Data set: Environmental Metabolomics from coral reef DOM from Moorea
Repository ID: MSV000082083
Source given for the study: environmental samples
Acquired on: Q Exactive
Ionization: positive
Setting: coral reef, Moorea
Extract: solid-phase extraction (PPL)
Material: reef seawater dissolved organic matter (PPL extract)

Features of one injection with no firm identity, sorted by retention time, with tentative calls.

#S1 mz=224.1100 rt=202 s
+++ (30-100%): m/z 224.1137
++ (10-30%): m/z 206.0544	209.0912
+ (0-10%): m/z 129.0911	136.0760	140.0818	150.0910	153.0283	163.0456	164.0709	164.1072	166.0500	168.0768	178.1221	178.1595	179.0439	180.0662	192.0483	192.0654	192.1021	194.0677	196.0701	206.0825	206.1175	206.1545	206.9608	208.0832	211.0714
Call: Low-mass fragments fit 164.1072 C10H14NO+. No formula scored well. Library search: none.

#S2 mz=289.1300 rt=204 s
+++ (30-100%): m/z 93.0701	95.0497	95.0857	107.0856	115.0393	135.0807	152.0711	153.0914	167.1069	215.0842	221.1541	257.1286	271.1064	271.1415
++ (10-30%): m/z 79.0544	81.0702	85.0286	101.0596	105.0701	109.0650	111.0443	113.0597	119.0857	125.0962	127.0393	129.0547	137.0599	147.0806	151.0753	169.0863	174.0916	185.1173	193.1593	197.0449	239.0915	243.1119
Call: Low-mass fragments fit 153.0914 C9H13O2+, 152.0711 C8H10NO2+, 135.0807 C9H11O+, 129.0547 C6H9O3+, 127.0393 C6H7O3+, 125.0962 C8H13O+, 119.0857 C9H11+, 115.0393 C5H7O3+, 113.0597 C6H9O2+, 111.0443 C6H7O2+, 109.0650 C7H9O+, 107.0856 C8H11+, 105.0701 C8H9+, 101.0596 C5H9O2+, 95.0857 C7H11+, 95.0497 C6H7O+, 93.0701 C7H9+, 85.0286 C4H5O2+, 81.0702 C6H9+, 79.0544 C6H7+. No formula scored well. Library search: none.

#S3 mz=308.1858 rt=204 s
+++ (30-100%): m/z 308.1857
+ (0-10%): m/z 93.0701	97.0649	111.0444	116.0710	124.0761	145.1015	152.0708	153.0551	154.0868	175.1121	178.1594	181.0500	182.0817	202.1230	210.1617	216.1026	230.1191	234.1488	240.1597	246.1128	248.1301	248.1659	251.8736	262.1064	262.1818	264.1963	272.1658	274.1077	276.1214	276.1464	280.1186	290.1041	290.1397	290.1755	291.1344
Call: Reads as metal adduct ion.

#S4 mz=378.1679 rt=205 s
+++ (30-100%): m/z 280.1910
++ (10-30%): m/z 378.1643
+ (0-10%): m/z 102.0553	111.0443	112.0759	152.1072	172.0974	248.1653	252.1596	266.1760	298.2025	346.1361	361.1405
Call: Mass differences fit H3PO4 to 280.1910. Low-mass fragments fit 112.0759 C6H10NO+. Tentative formulas, best first: C16H29NO7P+, score 0.14. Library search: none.

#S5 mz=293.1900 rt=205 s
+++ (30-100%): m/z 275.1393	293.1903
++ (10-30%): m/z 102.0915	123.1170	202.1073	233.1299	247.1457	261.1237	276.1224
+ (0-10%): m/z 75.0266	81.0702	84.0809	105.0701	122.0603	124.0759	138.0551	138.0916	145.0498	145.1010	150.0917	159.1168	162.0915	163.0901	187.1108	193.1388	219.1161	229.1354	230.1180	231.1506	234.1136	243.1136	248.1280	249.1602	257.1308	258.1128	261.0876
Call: Low-mass fragments fit 123.1170 C9H15+, 102.0915 C5H12NO+. No formula scored well. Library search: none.

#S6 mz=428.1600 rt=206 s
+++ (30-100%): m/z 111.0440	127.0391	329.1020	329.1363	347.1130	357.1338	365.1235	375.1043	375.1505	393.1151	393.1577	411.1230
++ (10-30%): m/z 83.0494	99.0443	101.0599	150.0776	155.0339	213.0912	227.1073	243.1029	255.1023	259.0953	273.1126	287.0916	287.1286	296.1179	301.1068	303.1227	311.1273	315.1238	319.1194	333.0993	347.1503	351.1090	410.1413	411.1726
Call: Reads as metal adduct ion. A better scan would help confirm this.

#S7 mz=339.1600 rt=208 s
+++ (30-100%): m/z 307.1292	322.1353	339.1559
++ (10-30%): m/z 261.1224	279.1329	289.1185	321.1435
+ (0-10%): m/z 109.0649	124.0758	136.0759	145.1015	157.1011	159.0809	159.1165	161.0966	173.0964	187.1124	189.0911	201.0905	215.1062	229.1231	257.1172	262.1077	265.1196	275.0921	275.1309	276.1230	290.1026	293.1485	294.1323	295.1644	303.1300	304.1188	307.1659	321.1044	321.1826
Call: Likely calcium adduct ion: CaC15H27N2O4+.

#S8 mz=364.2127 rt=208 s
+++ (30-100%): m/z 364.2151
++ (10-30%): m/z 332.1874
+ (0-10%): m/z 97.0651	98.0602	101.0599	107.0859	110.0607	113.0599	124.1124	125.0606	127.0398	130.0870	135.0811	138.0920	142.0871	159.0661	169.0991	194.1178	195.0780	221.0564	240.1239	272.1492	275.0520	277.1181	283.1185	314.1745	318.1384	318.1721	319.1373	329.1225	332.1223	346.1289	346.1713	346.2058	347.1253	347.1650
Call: Mass differences fit CH4O to 332.1874. Low-mass fragments fit 124.1124 C8H14N+, 113.0599 C6H9O2+, 101.0599 C5H9O2+, 98.0602 C5H8NO+. No formula scored well. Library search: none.
